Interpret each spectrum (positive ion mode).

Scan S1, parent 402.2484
[88.1121,100.0] C5H14N+
[74.0965,60.2] C4H12N+
[61.0811,53.2]
[174.0445,52.1]
[91.8809,50.5]
Call: Ion formula probably C20H36NO7+. This scan alone may not settle the call. The spectrum may be mixed. Observed at 2.5 min. Energy setting: 30.

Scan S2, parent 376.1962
[99.0440,100.0] C5H7O2+
[97.0650,98.5] C6H9O+
[88.1121,83.3]
[109.1012,62.9] C8H13+
[243.2486,62.3]
[87.0849,59.4]
[123.0796,57.3] C8H11O+
[144.9832,48.2]
Call: Ion formula probably C17H30NO8+. This scan alone may not settle the call. The spectrum may be mixed. Observed at 2.5 min. Energy setting: 30.

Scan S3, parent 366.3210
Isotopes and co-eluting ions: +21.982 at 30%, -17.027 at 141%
[71.0856,100.0] C5H11+
[85.1012,65.6] C6H13+
[57.0697,64.5] C4H9+
[123.0807,44.0] C8H11O+
[89.0593,40.3]
[95.0853,25.4] C7H11+
Call: Ion formula probably C19H44NO5+. Observed at 2.5 min. Energy setting: 30.
Structure candidates for C19H40O5 [M+NH4]+, most likely first: 2-[2-[2-(2-undecoxyethoxy)ethoxy]ethoxy]ethanol, CCCCCCCCCCCOCCOCCOCCOCCO, p=15%; 2-[2-[2-[2-(8-methyldecoxy)ethoxy]ethoxy]ethoxy]ethanol, CCC(C)CCCCCCCOCCOCCOCCOCCO, p=6%; 2-[2-[2-[2-(4-methyldecoxy)ethoxy]ethoxy]ethoxy]ethanol, CCCCCCC(C)CCCOCCOCCOCCOCCO, p=4%; something else, p=75%

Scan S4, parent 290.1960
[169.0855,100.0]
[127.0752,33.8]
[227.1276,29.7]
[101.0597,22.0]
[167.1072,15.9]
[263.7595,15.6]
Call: Ion formula probably C14H28NO5+. Some main peaks are unassigned, so the spectrum may be mixed. The spectrum may be mixed. Observed at 2.5 min. Energy setting: 30.

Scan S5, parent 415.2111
[119.0853,100.0] C9H11+
[88.1119,11.8]
[138.1786,8.1]
[115.0384,7.2] C5H7O3+
[406.6856,6.9]
[169.9748,6.7]
Call: Ion formula probably C24H31O6+. The spectrum may be mixed. Observed at 2.5 min. Energy setting: 30.
Structure candidates, most likely first: Schizandrin, COc1cc2c(c(OC)c1OC)-c1c(cc(OC)c(OC)c1OC)CC(C)(O)C(C)C2 as [M+H-H2O]+, p=26%; Dimethyldibenzylidene sorbitol, Cc1ccc(C2OC3COC(c4ccc(C)c(C)c4)OC3C(C(O)CO)O2)cc1C as [M+H]+, p=3%; something else, p=71%

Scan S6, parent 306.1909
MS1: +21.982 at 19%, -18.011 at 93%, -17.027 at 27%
[57.0700,100.0] C4H9+
[50.9241,79.1]
[97.0648,76.3] C6H9O+
[56.0781,70.2]
Call: Ion formula probably C14H28NO6+. This scan alone may not settle the call. Observed at 2.5 min. Energy setting: 30.

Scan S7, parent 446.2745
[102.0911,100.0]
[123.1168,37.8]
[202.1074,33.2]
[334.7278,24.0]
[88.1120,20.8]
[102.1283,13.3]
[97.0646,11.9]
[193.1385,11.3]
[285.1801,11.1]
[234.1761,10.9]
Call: Formula candidates: C22H40NO8+ (score 0.75, explains 62%). Under C22H40NO8+: fragments: 202.1074 C9H16NO4+, 123.1168 C9H15+, 97.0646 C6H9O+. The spectrum may be mixed. Observed at 2.5 min. Energy setting: 30.

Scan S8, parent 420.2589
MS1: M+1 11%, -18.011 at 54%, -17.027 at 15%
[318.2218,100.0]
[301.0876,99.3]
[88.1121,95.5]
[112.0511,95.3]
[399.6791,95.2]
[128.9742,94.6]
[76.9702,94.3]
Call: Ion formula probably C20H38NO8+. This scan alone may not settle the call. Some main peaks are unassigned, so the spectrum may be mixed. Observed at 2.5 min. Energy setting: 30.

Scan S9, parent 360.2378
[88.1122,100.0] C5H14N+
[123.0801,97.6] C8H11O+
[137.0958,94.7] C9H13O+
[147.9094,79.6]
Call: Ion formula probably C18H34NO6+. This scan alone may not settle the call. The spectrum may be mixed. Observed at 2.5 min. Energy setting: 30.

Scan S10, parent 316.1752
[111.0434,100.0] C6H7O2+
[102.0912,90.0] C5H12NO+
[253.2522,50.2]
[288.7912,44.2]
[97.0644,43.8] C6H9O+
[118.0688,42.1]
Call: The ion is C15H26NO6+. This scan alone may not settle the call. The spectrum may be mixed. Observed at 2.5 min. Energy setting: 30.

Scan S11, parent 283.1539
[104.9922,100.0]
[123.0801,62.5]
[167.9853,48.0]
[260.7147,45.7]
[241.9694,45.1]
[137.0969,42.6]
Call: The ion is C15H23O5+. This scan alone may not settle the call. Some main peaks are unassigned, so the spectrum may be mixed. The spectrum may be mixed. Observed at 2.5 min. Energy setting: 30.

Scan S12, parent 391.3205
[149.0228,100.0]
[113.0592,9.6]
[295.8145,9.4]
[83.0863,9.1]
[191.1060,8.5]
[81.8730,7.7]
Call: The ion is C25H43O3+. This scan alone may not settle the call. The spectrum may be mixed. Observed at 2.5 min. Energy setting: 30.

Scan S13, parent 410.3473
[89.0597,100.0]
[85.1010,97.7] C6H13+
[71.0854,70.5] C5H11+
[57.0699,69.2] C4H9+
[288.2549,43.7]
[175.0029,40.3]
[88.1125,40.1]
[251.1817,36.9]
[166.1159,36.3]
Call: Ion formula probably C21H48NO6+. Class: Organooxygen compounds. The spectrum may be mixed. Observed at 2.5 min. Energy setting: 30.

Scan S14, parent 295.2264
[123.1172,100.0] C9H15+
[109.1008,78.8] C8H13+
[123.0803,69.2] C8H11O+
[127.1113,68.7] C8H15O+
[149.1324,58.8] C11H17+
[69.0694,56.1] C5H9+
[222.8004,48.8]
[176.1801,44.4]
Call: Ion formula probably C18H31O3+. The spectrum may be mixed. Observed at 2.5 min. Energy setting: 30.
Structure candidates for C18H30O3 [M+H]+, most likely first: colneleic acid, CCCCCC=CC=COC=CCCCCCCC(=O)O, p=10%; ethyl 4,8,12-trimethyl-3-oxotrideca-7,11-dienoate, CCOC(=O)CC(=O)C(C)CCC=C(C)CCC=C(C)C, p=6%; something else, p=84%

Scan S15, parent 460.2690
[119.0853,100.0] C9H11+
[135.0801,39.3] C9H11O+
[88.1122,24.7] C5H14N+
[123.1161,20.5] C9H15+
[59.0601,17.2]
[70.9642,15.3]
Call: Ion formula probably C26H38NO6+. The spectrum may be mixed. Observed at 2.5 min. Energy setting: 30.

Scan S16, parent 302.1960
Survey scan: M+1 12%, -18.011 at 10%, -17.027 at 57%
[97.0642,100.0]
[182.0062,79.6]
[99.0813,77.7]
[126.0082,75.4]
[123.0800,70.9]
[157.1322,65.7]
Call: Ion formula probably C15H28NO5+. Observed at 2.5 min. Energy setting: 30.

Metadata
Species: Caenorhabditis elegans
Acquired on: Thermo Orbitrap ID-X Tribrid
Sample metadata: time: day 1 adult; medium: NGM plates with OP50, 51 mM NaCl; genotype: wild type; material: whole worms (day 1 adults); method: positive mode lipidomics, C18; chromatography: Reversed phase; Thermo Accucore Vanquish C18+ UHPLC (100 x 2.1mm, 1.5um)
Title: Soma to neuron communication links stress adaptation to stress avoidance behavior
